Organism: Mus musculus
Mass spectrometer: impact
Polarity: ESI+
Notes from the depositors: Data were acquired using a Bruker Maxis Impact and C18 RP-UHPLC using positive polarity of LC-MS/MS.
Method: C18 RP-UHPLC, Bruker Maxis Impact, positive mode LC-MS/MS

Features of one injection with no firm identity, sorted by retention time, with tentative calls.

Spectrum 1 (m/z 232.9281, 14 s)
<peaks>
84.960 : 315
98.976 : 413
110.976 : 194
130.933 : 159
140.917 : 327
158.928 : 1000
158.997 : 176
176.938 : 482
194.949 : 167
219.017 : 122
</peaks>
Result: Reads as inorganic or metal-containing ion. Estimated probability 0.80.

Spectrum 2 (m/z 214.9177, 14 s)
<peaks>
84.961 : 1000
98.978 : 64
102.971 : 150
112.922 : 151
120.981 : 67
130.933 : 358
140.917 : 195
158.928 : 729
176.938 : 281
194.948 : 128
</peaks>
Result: Reads as inorganic or metal-containing ion. Estimated probability 0.80.

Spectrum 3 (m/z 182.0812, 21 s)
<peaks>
84.082 : 130 <C5H10N+ loss of C4H2O3>
91.055 : 1000 <C7H7+ benzyl/tropylium>
92.058 : 96
95.049 : 397 <C6H7O+ (piece *c1ccc(O)cc1)>
107.049 : 292 <C7H7O+ hydroxybenzyl>
118.064 : 118 <C8H8N+ loss of CH2O2 + H2O>
119.049 : 848 <C8H7O+ loss of CH5NO2>
123.044 : 593 <C7H7O2+ loss of C2H5NO>
136.076 : 936 <C8H10NO+ tyrosine immonium>
147.042 : 104 <C9H7O2+ loss of H2O + NH3>
</peaks>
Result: [M+H]+ of C9H11NO3, probably Tyrosine, NC(Cc1ccc(O)cc1)C(=O)O. Likely class: Carboxylic acids and derivatives. Estimated probability 0.89.
Ranked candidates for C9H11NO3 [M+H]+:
- Tyrosine, NC(Cc1ccc(O)cc1)C(=O)O, p=89%
- something else, p=11%

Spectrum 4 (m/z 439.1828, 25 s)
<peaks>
119.049 : 65 <C8H7O+>
130.051 : 56 <C5H8NO3+>
136.075 : 1000 <C8H10NO+>
137.079 : 90
147.044 : 61 <C9H7O2+>
148.061 : 62 <C5H10NO4+>
181.097 : 215 <C9H13N2O2+>
241.082 : 107 <C10H13N2O5+>
258.108 : 201 <C10H16N3O5+>
259.095 : 96
</peaks>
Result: [M+H]+ of C19H26N4O8; a weak lead is Tyr-Gln-Glu, NC(=O)CCC(NC(=O)C(N)Cc1ccc(O)cc1)C(=O)NC(CCC(=O)O)C(=O)O or something close to it. Estimated probability 0.65.
Ranked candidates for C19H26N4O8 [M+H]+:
- Tyr-Gln-Glu, NC(=O)CCC(NC(=O)C(N)Cc1ccc(O)cc1)C(=O)NC(CCC(=O)O)C(=O)O, p=65%
- something else, p=35%

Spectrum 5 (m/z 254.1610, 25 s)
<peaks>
98.060 : 98 <C5H8NO+>
119.049 : 117 <C8H7O+>
123.044 : 232 <C7H7O2+>
125.071 : 174 <C6H9N2O+>
136.075 : 596 <C8H10NO+>
147.044 : 107
165.054 : 256
167.118 : 268 <C9H15N2O+ loss of C2H5N3O>
195.113 : 1000 <C10H15N2O2+ loss of CH5N3>
196.117 : 71
</peaks>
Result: [M+H]+ of C11H19N5O2; a weak lead is Verpacamide A, NC(N)=NCCCC1NC(=O)C2CCCN2C1=O or something close to it. Likely class: Carboxylic acids and derivatives. Estimated probability 0.69.
Ranked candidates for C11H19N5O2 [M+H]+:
- Verpacamide A, NC(N)=NCCCC1NC(=O)C2CCCN2C1=O, p=69%
- something else, p=31%

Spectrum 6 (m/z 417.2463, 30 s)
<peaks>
112.087 : 223 <C5H10N3+>
140.082 : 110 <C6H10N3O+>
199.107 : 133 <C9H15N2O3+>
241.129 : 536 <C10H17N4O3+>
243.134 : 121
286.151 : 90
287.136 : 285
304.162 : 566
400.219 : 259 <C17H30N5O6+ loss of NH3>
417.246 : 1000 <C17H33N6O6+ precursor>
</peaks>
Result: [M+H]+ of C17H32N6O6; a weak lead is Arg-Glu-Ile, CCC(C)C(NC(=O)C(CCC(=O)O)NC(=O)C(N)CCCN=C(N)N)C(=O)O or something close to it. Likely class: Polypeptides. Estimated probability 0.51.
Ranked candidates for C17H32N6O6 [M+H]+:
- Arg-Glu-Ile, CCC(C)C(NC(=O)C(CCC(=O)O)NC(=O)C(N)CCCN=C(N)N)C(=O)O, p=16%
- Arg-Glu-Leu, CC(C)CC(NC(=O)C(CCC(=O)O)NC(=O)C(N)CCCN=C(N)N)C(=O)O, p=10%
- something else, p=74%

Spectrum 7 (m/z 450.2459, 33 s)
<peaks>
112.088 : 173
157.108 : 338 <C6H13N4O+>
240.145 : 254 <C10H18N5O2+>
276.134 : 128
277.117 : 143 <C14H17N2O4+>
285.167 : 115
286.150 : 325
303.178 : 551
433.220 : 345 <C20H29N6O5+ loss of NH3>
450.246 : 1000 <C20H32N7O5+ precursor>
</peaks>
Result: [M+H]+ of C20H31N7O5; probably Arg-Gln-Phe, NC(=O)CCC(NC(=O)C(N)CCCN=C(N)N)C(=O)NC(Cc1ccccc1)C(=O)O or a near isomer. Likely class: Polypeptides. Estimated probability 0.75.
Ranked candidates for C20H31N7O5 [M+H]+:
- Arg-Gln-Phe, NC(=O)CCC(NC(=O)C(N)CCCN=C(N)N)C(=O)NC(Cc1ccccc1)C(=O)O, p=75%
- something else, p=25%

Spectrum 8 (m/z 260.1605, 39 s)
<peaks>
83.061 : 445 <C4H7N2+>
84.045 : 1000 <C4H6NO+>
86.097 : 549 <C5H12N+>
87.096 : 69
101.071 : 137 <C4H9N2O+>
132.102 : 402 <C6H14NO2+>
152.106 : 75 <C9H14NO+>
196.144 : 238 <C10H18N3O+ loss of CH2O2 + H2O>
197.127 : 328 <C10H17N2O2+ loss of CH5NO2>
242.151 : 448 <C11H20N3O3+ loss of H2O>
</peaks>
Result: [M+H]+ of C11H21N3O4; a weak lead is Gln-Leu, CC(C)CC(NC(=O)C(N)CCC(N)=O)C(=O)O or something close to it. Likely class: Carboxylic acids and derivatives. Estimated probability 0.55.
Ranked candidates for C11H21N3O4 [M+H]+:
- Gln-Leu, CC(C)CC(NC(=O)C(N)CCC(N)=O)C(=O)O, p=55%
- Gln-Ile, CCC(C)C(NC(=O)C(N)CCC(N)=O)C(=O)O, p=5%
- something else, p=40%

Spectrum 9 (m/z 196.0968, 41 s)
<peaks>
91.055 : 754 <C7H7+ benzyl/tropylium>
92.059 : 69
107.050 : 159 <C7H7O+ hydroxybenzyl>
118.064 : 90 <C8H8N+ loss of C2H6O3>
119.049 : 568 <C8H7O+ loss of C2H7NO2>
121.028 : 91 <C7H5O2+ loss of C3H9NO>
122.038 : 48
136.076 : 1000 <C8H10NO+ tyrosine immonium>
137.059 : 693 <C8H9O2+ loss of C2H5NO>
138.062 : 96
</peaks>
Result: [M+H]+ of C10H13NO3, probably Tyrosine methyl ester, COC(=O)C(N)Cc1ccc(O)cc1. Likely class: Carboxylic acids and derivatives. Estimated probability 0.81.
Ranked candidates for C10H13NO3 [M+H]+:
- Tyrosine methyl ester, COC(=O)C(N)Cc1ccc(O)cc1, p=81%
- something else, p=19%

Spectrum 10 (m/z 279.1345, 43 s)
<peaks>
70.068 : 80
91.055 : 79 <C7H7+>
116.070 : 287 <C5H10NO2+>
119.051 : 162
136.076 : 1000 <C8H10NO+>
137.077 : 73
149.023 : 38
201.049 : 77
</peaks>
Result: [M+H]+ of C14H18N2O4; probably tyrosyl-proline, NC(Cc1ccc(O)cc1)C(=O)N1CCCC1C(=O)O or a near isomer. Likely class: Carboxylic acids and derivatives. Estimated probability 0.78.
Ranked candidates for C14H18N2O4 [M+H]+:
- tyrosyl-proline, NC(Cc1ccc(O)cc1)C(=O)N1CCCC1C(=O)O, p=78%
- something else, p=22%

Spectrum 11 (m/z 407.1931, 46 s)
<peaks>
70.066 : 322 <C4H8N+>
115.087 : 601 <C5H11N2O+>
136.075 : 476 <C8H10NO+>
165.055 : 253 <C9H9O3+>
182.081 : 664 <C9H12NO3+>
198.123 : 417 <C9H16N3O2+>
226.119 : 349
247.107 : 424 <C13H15N2O3+>
292.129 : 1000 <C14H18N3O4+>
293.115 : 546
</peaks>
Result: [M+H]+ of C19H26N4O6; probably Pro-Gln-Tyr, NC(=O)CCC(NC(=O)C1CCCN1)C(=O)NC(Cc1ccc(O)cc1)C(=O)O or a near isomer. Likely class: Polypeptides. Estimated probability 0.79.
Ranked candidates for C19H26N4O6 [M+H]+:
- Pro-Gln-Tyr, NC(=O)CCC(NC(=O)C1CCCN1)C(=O)NC(Cc1ccc(O)cc1)C(=O)O, p=79%
- something else, p=21%

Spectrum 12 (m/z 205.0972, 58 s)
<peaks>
115.054 : 236 <C9H7+ loss of C2H6N2O2>
118.065 : 1000 <C8H8N+ (piece *c1c[nH]c2ccccc12)>
130.065 : 211 <C9H8N+ indolylmethyl (quinolinium)>
132.081 : 350 <C9H10N+ (piece *Cc1c[nH]c2ccccc12)>
142.065 : 295 <C10H8N+ loss of CH5NO2>
143.073 : 574
144.080 : 486 <C10H10N+ loss of CH3NO2>
146.060 : 980 <C9H8NO+ loss of C2H5NO>
159.091 : 188 <C10H11N2+ tryptophan immonium>
170.060 : 192 <C11H8NO+ loss of H2O + NH3>
</peaks>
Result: [M+H]+ of C11H12N2O2, probably Tryptophan, NC(Cc1c[nH]c2ccccc12)C(=O)O. Likely class: Indoles and derivatives. Estimated probability 0.72.
Ranked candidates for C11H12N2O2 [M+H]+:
- Tryptophan, NC(Cc1c[nH]c2ccccc12)C(=O)O, p=72%
- something else, p=28%

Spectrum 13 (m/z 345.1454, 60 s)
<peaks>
91.054 : 101 <C7H7+>
119.050 : 163 <C8H7O+>
123.046 : 36
136.076 : 1000 <C8H10NO+>
137.077 : 78
165.055 : 49 <C9H9O3+>
183.112 : 44 <C9H15N2O2+>
</peaks>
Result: [M+H]+ of C18H20N2O5; a weak lead is Tyr-Tyr, NC(Cc1ccc(O)cc1)C(=O)NC(Cc1ccc(O)cc1)C(=O)O or something close to it. Likely class: Carboxylic acids and derivatives. Estimated probability 0.69.
Ranked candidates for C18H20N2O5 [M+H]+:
- Tyr-Tyr, NC(Cc1ccc(O)cc1)C(=O)NC(Cc1ccc(O)cc1)C(=O)O, p=69%
- something else, p=31%

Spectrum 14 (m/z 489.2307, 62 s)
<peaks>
102.055 : 309 <C4H8NO2+>
157.060 : 406 <C6H9N2O3+>
199.071 : 489
212.091 : 410
216.097 : 872 <C8H14N3O4+>
226.083 : 437
227.066 : 370
229.118 : 319
244.093 : 1000 <C9H14N3O5+>
359.121 : 375
</peaks>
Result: [M+H]+ of C19H32N6O9; a weak lead is CCC(C)C(NC(=O)C(CC(N)=O)NC(=O)C(CCC(=O)O)NC(=O)C(N)CC(N)=O)C(=O)O or something close to it. Estimated probability 0.52.
Ranked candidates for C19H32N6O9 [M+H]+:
- CCC(C)C(NC(=O)C(CC(N)=O)NC(=O)C(CCC(=O)O)NC(=O)C(N)CC(N)=O)C(=O)O, p=25%
- CC(C)CC(NC(=O)C(CC(N)=O)NC(=O)C(CCC(=O)O)NC(=O)C(N)CC(N)=O)C(=O)O (in silico), p=8%
- something else, p=67%

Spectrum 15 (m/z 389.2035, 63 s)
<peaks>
84.045 : 425 <C4H6NO+>
102.056 : 307 <C4H8NO2+>
129.065 : 1000 <C5H9N2O2+>
132.101 : 347 <C6H14NO2+>
147.076 : 260 <C5H11N2O3+>
197.128 : 363 <C10H17N2O2+>
212.102 : 304 <C9H14N3O3+>
240.100 : 292
242.149 : 261 <C11H20N3O3+>
243.134 : 631 <C11H19N2O4+>
</peaks>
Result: [M+H]+ of C16H28N4O7; a weak lead is Glu-Gln-Leu, CC(C)CC(NC(=O)C(CCC(N)=O)NC(=O)C(N)CCC(=O)O)C(=O)O or something close to it. Likely class: Carboxylic acids and derivatives. Estimated probability 0.51.
Ranked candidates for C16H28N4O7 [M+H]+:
- Glu-Gln-Leu, CC(C)CC(NC(=O)C(CCC(N)=O)NC(=O)C(N)CCC(=O)O)C(=O)O, p=24%
- Glu-Gln-Ile, CCC(C)C(NC(=O)C(CCC(N)=O)NC(=O)C(N)CCC(=O)O)C(=O)O, p=6%
- Gln-Glu-Leu, CC(C)CC(NC(=O)C(CCC(=O)O)NC(=O)C(N)CCC(N)=O)C(=O)O, p=3%
- something else, p=67%

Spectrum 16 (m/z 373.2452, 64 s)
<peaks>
84.046 : 122
86.097 : 441 <C5H12N+>
87.100 : 36
130.050 : 978 <C5H8NO3+>
131.056 : 58
147.076 : 1000 <C5H11N2O3+>
148.080 : 84
199.179 : 241 <C11H23N2O+>
243.132 : 67 <C11H19N2O4+>
260.159 : 215 <C11H22N3O4+>
</peaks>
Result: [M+H]+ of C17H32N4O5; a weak lead is Ile-Ile-Gln, CCC(C)C(N)C(=O)NC(C(=O)NC(CCC(N)=O)C(=O)O)C(C)CC or something close to it. Likely class: Polypeptides. Estimated probability 0.52.
Ranked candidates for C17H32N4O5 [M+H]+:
- Leu-Leu-Gln, CC(C)CC(N)C(=O)NC(CC(C)C)C(=O)NC(CCC(N)=O)C(=O)O, p=12%
- Ile-Ile-Gln, CCC(C)C(N)C(=O)NC(C(=O)NC(CCC(N)=O)C(=O)O)C(C)CC, p=9%
- Leu-Ile-Gln, CCC(C)C(NC(=O)C(N)CC(C)C)C(=O)NC(CCC(N)=O)C(=O)O, p=8%
- Ile-Leu-Gln, CCC(C)C(N)C(=O)NC(CC(C)C)C(=O)NC(CCC(N)=O)C(=O)O, p=7%
- something else, p=64%

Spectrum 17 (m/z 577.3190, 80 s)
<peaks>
171.076 : 1000 <C7H11N2O3+>
173.092 : 719 <C7H13N2O3+>
173.128 : 778 <C8H17N2O2+>
189.087 : 571
189.123 : 777 <C8H17N2O3+>
201.124 : 668
242.114 : 836
270.145 : 768
343.162 : 555
371.191 : 873
</peaks>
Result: [M+H]+ of C24H44N6O10; probably CC(NC(=O)C(NC(=O)C(CO)NC(=O)C(NC(=O)C(N)C(C)C)C(C)O)C(C)O)C(=O)NC(C(=O)O)C(C)C or a near isomer. Likely class: Carboxylic acids and derivatives. Estimated probability 0.71.
Ranked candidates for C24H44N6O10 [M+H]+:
- CC(NC(=O)C(NC(=O)C(CO)NC(=O)C(NC(=O)C(N)C(C)C)C(C)O)C(C)O)C(=O)NC(C(=O)O)C(C)C, p=71%
- something else, p=29%

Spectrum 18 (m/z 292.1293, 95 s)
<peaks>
118.066 : 67 <C8H8N+>
130.065 : 88 <C9H8N+>
132.080 : 133 <C9H10N+>
144.081 : 240 <C10H10N+>
146.060 : 614 <C9H8NO+>
147.066 : 66
159.092 : 194 <C10H11N2+>
170.061 : 92 <C11H8NO+>
188.070 : 1000 <C11H10NO2+>
189.074 : 97
</peaks>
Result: [M+H]+ of C14H17N3O4; a weak lead is NC(CO)C(=O)NC(Cc1c[nH]c2ccccc12)C(=O)O or something close to it. Likely class: Carboxylic acids and derivatives. Estimated probability 0.68.
Ranked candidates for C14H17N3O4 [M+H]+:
- NC(CO)C(=O)NC(Cc1c[nH]c2ccccc12)C(=O)O, p=68%
- something else, p=32%

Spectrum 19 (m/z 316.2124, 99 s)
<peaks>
84.082 : 67 <C5H10N+>
99.045 : 131 <C5H7O2+>
115.039 : 168 <C5H7O3+>
144.066 : 52 <C6H10NO3+>
159.066 : 554 <C7H11O4+>
160.069 : 66
176.092 : 173 <C7H14NO4+>
216.123 : 1000 <C10H18NO4+>
217.125 : 120
316.210 : 195 <C16H30NO5+ precursor>
</peaks>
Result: [M+H]+ of C16H29NO5; best candidate, uncertain: COC(=O)CCC(=O)OCCN1C(C)(C)CC(O)CC1(C)C. Estimated probability 0.63.
Ranked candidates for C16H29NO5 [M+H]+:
- COC(=O)CCC(=O)OCCN1C(C)(C)CC(O)CC1(C)C, p=63%
- C=C(CC(=O)OC)OOCCN1C(C)(C)CC(O)CC1(C)C, p=6%
- COC(=O)CCC(=O)OCCN1C(C)(C)CCC(O)C1(C)C, p=3%
- something else, p=28%

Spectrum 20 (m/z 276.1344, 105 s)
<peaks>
118.065 : 101 <C8H8N+>
130.065 : 61 <C9H8N+>
132.081 : 97 <C9H10N+>
144.081 : 181 <C10H10N+>
146.060 : 678 <C9H8NO+>
147.063 : 63
159.091 : 167 <C10H11N2+>
170.060 : 97 <C11H8NO+>
188.071 : 1000 <C11H10NO2+ loss of C3H8N2O>
189.074 : 94
</peaks>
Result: [M+H]+ of C14H17N3O3; probably Alanyl-tryptophan, CC(N)C(=O)NC(Cc1c[nH]c2ccccc12)C(=O)O or a near isomer. Likely class: Carboxylic acids and derivatives. Estimated probability 0.71.
Ranked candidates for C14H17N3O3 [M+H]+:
- Alanyl-tryptophan, CC(N)C(=O)NC(Cc1c[nH]c2ccccc12)C(=O)O, p=71%
- something else, p=29%

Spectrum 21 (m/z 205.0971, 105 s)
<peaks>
115.055 : 245 <C9H7+ loss of C2H6N2O2>
117.059 : 145
118.065 : 1000 <C8H8N+ (piece *c1c[nH]c2ccccc12)>
130.065 : 160 <C9H8N+ indolylmethyl (quinolinium)>
132.080 : 327 <C9H10N+ (piece *Cc1c[nH]c2ccccc12)>
142.064 : 271 <C10H8N+ loss of CH5NO2>
143.073 : 650
144.080 : 418 <C10H10N+ loss of CH3NO2>
146.060 : 892 <C9H8NO+ loss of C2H5NO>
188.071 : 161 <C11H10NO2+ loss of NH3>
</peaks>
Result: [M+H]+ of C11H12N2O2, probably Tryptophan, NC(Cc1c[nH]c2ccccc12)C(=O)O. Likely class: Indoles and derivatives. Estimated probability 0.72.
Ranked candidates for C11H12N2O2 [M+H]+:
- Tryptophan, NC(Cc1c[nH]c2ccccc12)C(=O)O, p=72%
- something else, p=28%

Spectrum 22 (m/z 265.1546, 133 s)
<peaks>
72.082 : 282 <C4H10N+>
73.086 : 54
103.056 : 55 <C8H7+>
120.081 : 1000
121.084 : 50
166.087 : 153 <C9H12NO2+ loss of C5H9NO>
</peaks>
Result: Likely formula C14H20N2O3 ([M+H]+, ion C14H21N2O3+). Likely class: Carboxylic acids and derivatives. Estimated probability 1.00.
Ranked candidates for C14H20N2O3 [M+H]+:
- Valylphenylalanine, CC(C)C(N)C(=O)NC(Cc1ccccc1)C(=O)O, p=10%
- something else, p=90%

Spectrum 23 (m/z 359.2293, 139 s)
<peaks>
83.061 : 107 <C4H7N2+>
84.045 : 107 <C4H6NO+>
129.066 : 99 <C5H9N2O2+>
132.103 : 97 <C6H14NO2+>
138.091 : 347 <C8H12NO+>
155.119 : 226 <C8H15N2O+>
182.129 : 782 <C9H16N3O+>
183.113 : 1000 <C9H15N2O2+>
184.115 : 116
200.140 : 379
</peaks>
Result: [M+H]+ of C16H30N4O5; a weak lead is Gln-Val-Leu, CC(C)CC(NC(=O)C(NC(=O)C(N)CCC(N)=O)C(C)C)C(=O)O or something close to it. Likely class: Carboxylic acids and derivatives. Estimated probability 0.52.
Ranked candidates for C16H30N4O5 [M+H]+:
- Gln-Val-Leu, CC(C)CC(NC(=O)C(NC(=O)C(N)CCC(N)=O)C(C)C)C(=O)O, p=37%
- Gln-Val-Ile, CCC(C)C(NC(=O)C(NC(=O)C(N)CCC(N)=O)C(C)C)C(=O)O, p=11%
- something else, p=52%

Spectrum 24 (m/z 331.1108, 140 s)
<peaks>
107.050 : 1000 <C7H7O+>
108.053 : 101
120.080 : 474
223.074 : 163 <C15H11O2+>
232.080 : 268 <C13H14NOS+ loss of C4H5NO2>
238.081 : 205
247.084 : 149 <C16H11N2O+ loss of CH8O2S>
252.076 : 106
268.060 : 132
274.097 : 138
</peaks>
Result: Tentative composition C17H19N2O3S+. This scan alone may not settle the call. Estimated probability 0.73.

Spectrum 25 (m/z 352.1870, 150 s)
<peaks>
86.097 : 526 <C5H12N+>
123.044 : 107 <C7H7O2+>
136.076 : 1000 <C8H10NO+>
137.078 : 75
143.118 : 87 <C7H15N2O+>
147.044 : 60 <C9H7O2+>
165.054 : 515 <C9H9O3+>
182.081 : 724 <C9H12NO3+>
193.097 : 254 <C10H13N2O2+>
239.103 : 226 <C11H15N2O4+>
</peaks>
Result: [M+H]+ of C17H25N3O5; a weak lead is Leu-Gly-Tyr, CC(C)CC(N)C(=O)NCC(=O)NC(Cc1ccc(O)cc1)C(=O)O or something close to it. Likely class: Polypeptides. Estimated probability 0.51.
Ranked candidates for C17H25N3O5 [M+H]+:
- Leu-Gly-Tyr, CC(C)CC(N)C(=O)NCC(=O)NC(Cc1ccc(O)cc1)C(=O)O, p=51%
- Ile-Gly-Tyr, CCC(C)C(N)C(=O)NCC(=O)NC(Cc1ccc(O)cc1)C(=O)O, p=7%
- Gly-Leu-Tyr, CC(C)CC(NC(=O)CN)C(=O)NC(Cc1ccc(O)cc1)C(=O)O, p=4%
- something else, p=38%

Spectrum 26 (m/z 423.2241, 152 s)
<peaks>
86.097 : 585 <C5H12N+>
131.118 : 919 <C6H15N2O+>
136.075 : 429 <C8H10NO+>
182.081 : 534 <C9H12NO3+>
208.097 : 399 <C11H14NO3+>
225.124 : 224 <C11H17N2O3+>
242.150 : 262
247.108 : 459
292.129 : 1000
293.115 : 566
</peaks>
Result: [M+H]+ of C20H30N4O6; a weak lead is Leu-Gln-Tyr, CC(C)CC(N)C(=O)NC(CCC(N)=O)C(=O)NC(Cc1ccc(O)cc1)C(=O)O or something close to it. Likely class: Polypeptides. Estimated probability 0.52.
Ranked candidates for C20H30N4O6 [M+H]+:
- Leu-Gln-Tyr, CC(C)CC(N)C(=O)NC(CCC(N)=O)C(=O)NC(Cc1ccc(O)cc1)C(=O)O, p=41%
- Ile-Gln-Tyr, CCC(C)C(N)C(=O)NC(CCC(N)=O)C(=O)NC(Cc1ccc(O)cc1)C(=O)O, p=16%
- something else, p=43%

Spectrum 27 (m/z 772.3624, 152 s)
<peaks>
185.092 : 31 <C8H13N2O3+>
227.114 : 124
244.139 : 62 <C9H18N5O3+>
366.166 : 132
379.208 : 26
390.178 : 31
407.205 : 38
529.230 : 31
609.299 : 72
772.363 : 1000 <C35H50N9O11+ precursor>
</peaks>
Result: Likely formula C35H49N9O11 ([M+H]+, ion C35H50N9O11+). Estimated probability 0.87.
Ranked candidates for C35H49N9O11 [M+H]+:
- N=C(N)NCCCC(NC(=O)C(N)CO)C(=O)NC(Cc1ccc(O)cc1)C(=O)N1CCCC1C(=O)NC(CO)C(=O)NC(Cc1ccc(O)cc1)C(=O)O (in silico), p=22%
- something else, p=78%

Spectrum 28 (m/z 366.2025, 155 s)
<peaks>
86.097 : 772 <C5H12N+>
123.044 : 107 <C7H7O2+>
136.076 : 785 <C8H10NO+>
147.043 : 70 <C9H7O2+>
157.133 : 402 <C8H17N2O+>
165.054 : 562 <C9H9O3+>
182.081 : 1000 <C9H12NO3+>
183.084 : 84
185.129 : 90 <C9H17N2O2+>
253.118 : 206
</peaks>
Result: Likely formula C18H27N3O5 ([M+H]+, ion C18H28N3O5+). This scan alone may not settle the call. Estimated probability 0.84.
Ranked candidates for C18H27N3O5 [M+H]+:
- Ile-Ala-Tyr, CCC(C)C(N)C(=O)NC(C)C(=O)NC(Cc1ccc(O)cc1)C(=O)O, p=6%
- Leu-Ala-Tyr, CC(C)CC(N)C(=O)NC(C)C(=O)NC(Cc1ccc(O)cc1)C(=O)O, p=5%
- something else, p=89%

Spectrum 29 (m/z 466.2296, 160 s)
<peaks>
86.097 : 166 <C5H12N+>
136.075 : 260 <C8H10NO+>
143.118 : 1000 <C7H15N2O+>
165.054 : 165 <C9H9O3+>
171.113 : 330 <C8H15N2O2+>
182.081 : 162 <C9H12NO3+>
216.065 : 328 <C12H10NO3+>
237.087 : 308 <C11H13N2O4+>
262.071 : 392 <C13H12NO5+>
279.098 : 219
</peaks>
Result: Likely formula C21H31N5O7 ([M+H]+, ion C21H32N5O7+). Likely class: Polypeptides. This scan alone may not settle the call. Estimated probability 0.85.
Ranked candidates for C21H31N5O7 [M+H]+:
- CC(C)CC(NC(=O)CN)C(=O)NC(CC(N)=O)C(=O)NC(Cc1ccc(O)cc1)C(=O)O (in silico), p=14%
- CCC(C)C(NC(=O)CN)C(=O)NC(CC(N)=O)C(=O)NC(Cc1ccc(O)cc1)C(=O)O (in silico), p=3%
- something else, p=83%

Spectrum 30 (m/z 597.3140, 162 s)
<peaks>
120.081 : 148
276.133 : 94 <C14H18N3O3+>
277.119 : 104
287.150 : 302
288.154 : 62
304.177 : 131
433.221 : 139
450.246 : 270
451.250 : 74
597.314 : 1000 <C29H41N8O6+ precursor>
</peaks>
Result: Likely formula C29H40N8O6 ([M+H]+, ion C29H41N8O6+). Likely class: Polypeptides. This scan alone may not settle the call. Estimated probability 0.89.
Ranked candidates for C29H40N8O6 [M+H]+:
- N=C(N)NCCCC(NC(=O)C(N)Cc1ccccc1)C(=O)NC(CCC(N)=O)C(=O)NC(Cc1ccccc1)C(=O)O (in silico), p=19%
- something else, p=81%

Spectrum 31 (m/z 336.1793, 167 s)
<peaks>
112.087 : 179
123.044 : 148 <C7H7O2+>
136.076 : 1000 <C8H10NO+>
157.108 : 174
165.054 : 251 <C9H9O3+>
182.081 : 145 <C9H12NO3+>
233.128 : 186
275.149 : 323
292.177 : 397
320.172 : 203
</peaks>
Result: Likely formula C18H25NO5 ([M+H]+, ion C18H26NO5+). Estimated probability 0.75.

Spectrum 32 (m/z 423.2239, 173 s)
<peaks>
119.049 : 57 <C8H7O+>
132.102 : 67 <C6H14NO2+>
136.075 : 1000 <C8H10NO+>
137.079 : 98
147.044 : 68 <C9H7O2+>
181.097 : 234 <C9H13N2O2+>
197.128 : 85 <C10H17N2O2+>
202.086 : 53 <C12H12NO2+>
242.150 : 180 <C11H20N3O3+>
243.135 : 104
</peaks>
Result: Tentative composition C20H31N4O6+. This scan alone may not settle the call. Estimated probability 0.71.
Ranked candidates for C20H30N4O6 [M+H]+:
- NCCCCN(CCCN)C(=O)C(Cc1ccc(O)cc1)NC(=O)C1OC1C(=O)O, p=10%
- Tyr-Gln-Leu, CC(C)CC(NC(=O)C(CCC(N)=O)NC(=O)C(N)Cc1ccc(O)cc1)C(=O)O, p=7%
- Gln-Tyr-Ile, CCC(C)C(NC(=O)C(Cc1ccc(O)cc1)NC(=O)C(N)CCC(N)=O)C(=O)O, p=3%
- something else, p=80%

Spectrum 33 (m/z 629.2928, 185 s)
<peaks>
129.103 : 409
136.076 : 530 <C8H10NO+>
143.118 : 658 <C7H15N2O+>
147.076 : 516 <C5H11N2O3+>
171.112 : 491 <C8H15N2O2+>
183.149 : 816 <C10H19N2O+>
211.143 : 420 <C11H19N2O2+>
250.118 : 548 <C12H16N3O3+>
285.155 : 730
357.213 : 1000
</peaks>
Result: Likely formula C30H40N6O9 ([M+H]+, ion C30H41N6O9+). Likely class: Polypeptides. This scan alone may not settle the call. Estimated probability 0.85.
Ranked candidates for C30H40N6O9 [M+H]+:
- CC(C)CC(NC(=O)CN)C(=O)NC(CC(N)=O)C(=O)NC(Cc1ccc(O)cc1)C(=O)NC(Cc1ccc(O)cc1)C(=O)O (in silico), p=10%
- something else, p=90%

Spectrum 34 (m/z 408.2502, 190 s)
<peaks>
86.097 : 1000 <C5H12N+>
120.081 : 221
136.075 : 326 <C8H10NO+>
165.056 : 168
169.134 : 264 <C9H17N2O+>
182.081 : 253 <C9H12NO3+>
197.129 : 160 <C10H17N2O2+>
199.181 : 659 <C11H23N2O+>
295.164 : 155
326.171 : 128
</peaks>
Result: [M+H]+ of C21H33N3O5; a weak lead is Ile-Ile-Tyr, CCC(C)C(N)C(=O)NC(C(=O)NC(Cc1ccc(O)cc1)C(=O)O)C(C)CC or something close to it. Estimated probability 0.52.
Ranked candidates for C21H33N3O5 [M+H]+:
- Ile-Ile-Tyr, CCC(C)C(N)C(=O)NC(C(=O)NC(Cc1ccc(O)cc1)C(=O)O)C(C)CC, p=13%
- Ile-Leu-Tyr, CCC(C)C(N)C(=O)NC(CC(C)C)C(=O)NC(Cc1ccc(O)cc1)C(=O)O, p=8%
- Leu-Leu-Tyr, CC(C)CC(N)C(=O)NC(CC(C)C)C(=O)NC(Cc1ccc(O)cc1)C(=O)O, p=6%
- Leu-Ile-Tyr, CCC(C)C(NC(=O)C(N)CC(C)C)C(=O)NC(Cc1ccc(O)cc1)C(=O)O, p=6%
- something else, p=67%
